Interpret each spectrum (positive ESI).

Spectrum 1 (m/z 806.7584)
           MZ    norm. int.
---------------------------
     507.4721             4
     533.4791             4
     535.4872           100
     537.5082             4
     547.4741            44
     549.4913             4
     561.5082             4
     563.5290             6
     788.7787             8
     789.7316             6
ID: Tentative composition C51H100NO5+. Retention time: 9.9 min.

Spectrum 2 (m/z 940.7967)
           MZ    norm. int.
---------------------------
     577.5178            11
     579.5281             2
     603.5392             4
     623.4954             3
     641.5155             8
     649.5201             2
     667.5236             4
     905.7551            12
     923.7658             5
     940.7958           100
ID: Tentative composition C57H107NNaO7+. This ion alone may not settle the call. Retention time: 9.8 min.
Assigned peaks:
- 667.5236 C41H72NaO5+
- 923.7658 C57H104NaO7+ (loss of NH3)
- 940.7958 precursor

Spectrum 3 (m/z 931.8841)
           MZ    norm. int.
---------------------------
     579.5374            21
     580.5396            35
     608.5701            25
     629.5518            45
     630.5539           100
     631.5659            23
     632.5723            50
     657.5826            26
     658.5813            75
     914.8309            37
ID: Tentative composition C59H115N2O5+. This ion alone may not settle the call. Retention time: 10.9 min.

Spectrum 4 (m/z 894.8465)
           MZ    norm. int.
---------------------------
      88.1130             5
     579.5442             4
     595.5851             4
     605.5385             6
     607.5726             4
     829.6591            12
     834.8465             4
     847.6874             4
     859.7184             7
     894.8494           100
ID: Tentative composition C56H112NO6+. Retention time: 12.0 min.

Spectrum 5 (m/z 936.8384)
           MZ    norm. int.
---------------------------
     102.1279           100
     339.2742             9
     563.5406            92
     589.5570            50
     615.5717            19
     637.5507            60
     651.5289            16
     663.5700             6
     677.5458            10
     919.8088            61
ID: Tentative composition C61H110NO5+. Retention time: 10.8 min.
Assigned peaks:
- 563.5406 C37H71O3+
- 589.5570 C39H73O3+
- 615.5717 C41H75O3+
- 663.5700 C45H75O3+
- 919.8088 C61H107O5+ (loss of NH3)

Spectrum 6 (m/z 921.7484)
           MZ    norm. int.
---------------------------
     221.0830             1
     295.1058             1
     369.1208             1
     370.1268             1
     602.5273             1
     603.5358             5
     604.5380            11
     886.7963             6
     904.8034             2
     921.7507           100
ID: Tentative composition C57H102NaO7+. Retention time: 9.7 min.

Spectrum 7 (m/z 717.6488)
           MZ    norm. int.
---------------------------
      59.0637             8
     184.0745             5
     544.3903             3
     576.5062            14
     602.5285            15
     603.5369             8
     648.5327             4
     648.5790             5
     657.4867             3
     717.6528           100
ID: No confident formula. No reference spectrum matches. Retention time: 8.8 min.

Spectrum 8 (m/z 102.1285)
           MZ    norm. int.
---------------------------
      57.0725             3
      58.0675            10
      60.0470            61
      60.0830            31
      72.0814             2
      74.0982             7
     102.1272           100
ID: Tentative composition C6H16N+. Retention time: 9.9 min.

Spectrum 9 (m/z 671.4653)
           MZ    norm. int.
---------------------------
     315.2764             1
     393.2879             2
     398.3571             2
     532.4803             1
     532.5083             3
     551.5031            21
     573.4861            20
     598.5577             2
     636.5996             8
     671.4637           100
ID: Probably PA 34:3, C37H67O8P, as [M+H]+. Retention time: 8.8 min.
Assigned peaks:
- 551.5031 C35H67O4+ (loss of C2HO4P)
- 573.4861 C37H65O4+ (loss of H3PO4)
- 671.4637 precursor

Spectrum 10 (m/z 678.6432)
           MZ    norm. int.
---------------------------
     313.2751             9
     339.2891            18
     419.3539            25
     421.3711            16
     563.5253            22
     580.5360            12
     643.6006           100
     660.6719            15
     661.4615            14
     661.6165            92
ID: Mass differences fit NH3 to 661.6165. Tentative formulas, best first: C43H84NO4+, score 0.87. Under C43H84NO4+: fragment formulas: 661.6165 C43H81O4+, 643.6006 C43H79O3+, 339.2891 C21H39O3+, 313.2751 C19H37O3+. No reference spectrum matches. Retention time: 9.0 min.

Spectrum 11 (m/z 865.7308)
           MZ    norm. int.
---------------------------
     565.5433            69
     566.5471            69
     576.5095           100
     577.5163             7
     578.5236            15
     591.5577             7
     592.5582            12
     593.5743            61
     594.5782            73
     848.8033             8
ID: Tentative composition C54H98NaO6+. This ion alone may not settle the call. Retention time: 10.3 min.

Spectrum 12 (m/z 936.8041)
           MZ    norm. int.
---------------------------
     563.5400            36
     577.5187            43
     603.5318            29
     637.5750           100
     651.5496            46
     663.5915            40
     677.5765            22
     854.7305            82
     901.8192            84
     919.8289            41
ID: Tentative composition C60H106NO6+. Retention time: 10.3 min.
Assigned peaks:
- 563.5400 C37H71O3+
- 577.5187 C37H69O4+
- 603.5318 C39H71O4+
- 637.5750 C40H77O5+
- 663.5915 C42H79O5+
- 677.5765 C45H75NO3+•

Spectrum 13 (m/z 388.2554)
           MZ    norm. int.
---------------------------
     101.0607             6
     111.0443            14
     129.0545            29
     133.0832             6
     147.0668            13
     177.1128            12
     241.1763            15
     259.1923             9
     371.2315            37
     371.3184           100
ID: Tentative composition C16H38NO9+. Retention time: 8.6 min.

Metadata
Species: Mus musculus
Sample: genotype: wild type; treatment: adipocyte conditioned medium, palmitate + oleate; material: macrophages; method: QTOF positive mode
Title: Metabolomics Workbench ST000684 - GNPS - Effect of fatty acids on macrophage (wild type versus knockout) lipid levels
